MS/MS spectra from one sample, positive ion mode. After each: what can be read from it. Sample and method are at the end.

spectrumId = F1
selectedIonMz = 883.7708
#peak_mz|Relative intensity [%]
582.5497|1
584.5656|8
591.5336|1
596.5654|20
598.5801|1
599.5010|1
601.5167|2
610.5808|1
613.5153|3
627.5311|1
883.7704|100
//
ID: Ion formula probably C55H104NaO6+. RT 12.6 min. Collision energy 23.

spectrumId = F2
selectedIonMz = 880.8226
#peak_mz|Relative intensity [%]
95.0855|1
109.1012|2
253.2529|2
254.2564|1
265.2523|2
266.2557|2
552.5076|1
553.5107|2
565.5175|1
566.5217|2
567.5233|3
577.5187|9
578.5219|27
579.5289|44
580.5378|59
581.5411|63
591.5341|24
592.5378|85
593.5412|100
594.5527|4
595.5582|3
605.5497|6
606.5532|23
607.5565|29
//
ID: Ion formula probably C55H108NO6+. The selected precursor is its M+2 isotope peak. RT 12.6 min. Collision energy 23.

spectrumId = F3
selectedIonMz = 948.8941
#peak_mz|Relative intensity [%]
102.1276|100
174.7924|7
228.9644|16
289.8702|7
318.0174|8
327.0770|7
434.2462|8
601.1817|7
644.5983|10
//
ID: Ion formula probably C60H118NO6+. This scan alone may not settle the call. RT 12.6 min. Collision energy 23.

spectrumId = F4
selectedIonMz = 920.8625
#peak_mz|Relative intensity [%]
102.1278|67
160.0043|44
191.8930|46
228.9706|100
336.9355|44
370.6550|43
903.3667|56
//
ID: Ion formula probably C58H114NO6+. RT 12.6 min. Collision energy 23.

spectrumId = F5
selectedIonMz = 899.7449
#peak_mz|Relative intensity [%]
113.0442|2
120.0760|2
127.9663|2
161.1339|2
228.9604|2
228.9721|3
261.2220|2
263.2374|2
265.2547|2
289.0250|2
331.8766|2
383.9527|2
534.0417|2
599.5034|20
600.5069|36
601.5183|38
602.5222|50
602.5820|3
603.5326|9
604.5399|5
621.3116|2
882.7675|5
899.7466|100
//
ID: Ion formula C55H104KO6+; adduct and structure open. This ion alone may not settle the call. RT 12.6 min. Collision energy 23.

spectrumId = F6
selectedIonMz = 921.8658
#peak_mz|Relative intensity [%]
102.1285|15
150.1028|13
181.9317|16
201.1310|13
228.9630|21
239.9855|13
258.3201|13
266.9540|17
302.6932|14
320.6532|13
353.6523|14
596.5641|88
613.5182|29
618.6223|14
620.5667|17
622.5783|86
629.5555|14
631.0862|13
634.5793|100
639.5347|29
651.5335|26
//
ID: Ion formula probably C58H114NO6+. The selected precursor is its M+1 isotope peak. RT 12.6 min. Collision energy 23.

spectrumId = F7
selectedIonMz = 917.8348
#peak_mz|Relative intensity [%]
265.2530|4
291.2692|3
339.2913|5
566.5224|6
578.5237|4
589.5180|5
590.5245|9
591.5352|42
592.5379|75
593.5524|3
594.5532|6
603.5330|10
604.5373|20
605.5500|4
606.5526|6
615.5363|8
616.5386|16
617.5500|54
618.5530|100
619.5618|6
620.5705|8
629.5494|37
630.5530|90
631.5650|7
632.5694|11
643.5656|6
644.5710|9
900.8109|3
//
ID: Ion formula C58H110NO6+; adduct and structure open. The selected precursor is its M+1 isotope peak. RT 12.6 min. Collision energy 23.

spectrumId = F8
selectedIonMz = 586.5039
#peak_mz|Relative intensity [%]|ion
70.9338|19|
89.0596|100|
103.9337|26|
133.0859|80|
156.1746|19|C10H22N+
177.1122|52|
228.9631|31|
263.7862|24|
271.8177|21|
313.0345|22|
397.3302|46|C24H45O4+
425.3622|41|C26H49O4+
569.4265|56|
//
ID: Ion formula probably C34H68NO6+. RT 12.7 min. Collision energy 23.

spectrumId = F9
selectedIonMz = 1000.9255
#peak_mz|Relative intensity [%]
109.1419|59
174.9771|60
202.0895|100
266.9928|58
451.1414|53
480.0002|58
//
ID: Ion formula probably C64H122NO6+. Much of the strong signal is not assigned to this ion. RT 12.7 min. Collision energy 23.

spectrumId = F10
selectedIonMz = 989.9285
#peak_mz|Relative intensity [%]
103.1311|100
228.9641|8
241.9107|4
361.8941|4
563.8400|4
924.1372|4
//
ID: Ion formula probably C63H122NO6+. The selected precursor is its M+1 isotope peak. RT 12.7 min. Collision energy 23.

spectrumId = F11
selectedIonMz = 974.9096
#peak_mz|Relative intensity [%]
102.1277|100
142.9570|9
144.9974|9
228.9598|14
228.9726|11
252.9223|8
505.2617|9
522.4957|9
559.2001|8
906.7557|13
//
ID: Ion formula probably C62H120NO6+. RT 12.7 min. Collision energy 23.

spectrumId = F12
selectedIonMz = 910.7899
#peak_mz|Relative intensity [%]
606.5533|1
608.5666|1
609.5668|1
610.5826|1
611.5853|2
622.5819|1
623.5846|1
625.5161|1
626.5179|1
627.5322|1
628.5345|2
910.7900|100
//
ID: Ion formula probably C57H106NaO6+. The selected precursor is its M+1 isotope peak. RT 12.7 min. Collision energy 23.

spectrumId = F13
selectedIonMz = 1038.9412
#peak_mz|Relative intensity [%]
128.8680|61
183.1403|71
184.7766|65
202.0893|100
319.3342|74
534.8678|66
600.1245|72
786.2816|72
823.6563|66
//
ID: Ion formula probably C67H124NO6+. Much of the strong signal is not assigned to this ion. RT 12.7 min. Collision energy 23.

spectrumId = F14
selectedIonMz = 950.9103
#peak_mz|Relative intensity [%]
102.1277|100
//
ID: Ion formula probably C60H120NO6+. This scan alone may not settle the call. RT 12.7 min. Collision energy 23.

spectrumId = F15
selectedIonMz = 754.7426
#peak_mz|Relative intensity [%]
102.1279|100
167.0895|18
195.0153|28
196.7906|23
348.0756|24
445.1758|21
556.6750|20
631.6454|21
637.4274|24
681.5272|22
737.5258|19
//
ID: Ion formula probably C51H96NO2+. Much of the strong signal is not assigned to this ion. RT 12.7 min. Collision energy 23.

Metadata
Sample origin: Homo sapiens
Acquired on: Thermo Orbitrap Exploris 240
Time: 24 hours post infection
Strain: HFF-hTERT fibroblasts
Treatment: mock infection
Material: cultured fibroblast cells
This injection: infection status: Uninfected
Title: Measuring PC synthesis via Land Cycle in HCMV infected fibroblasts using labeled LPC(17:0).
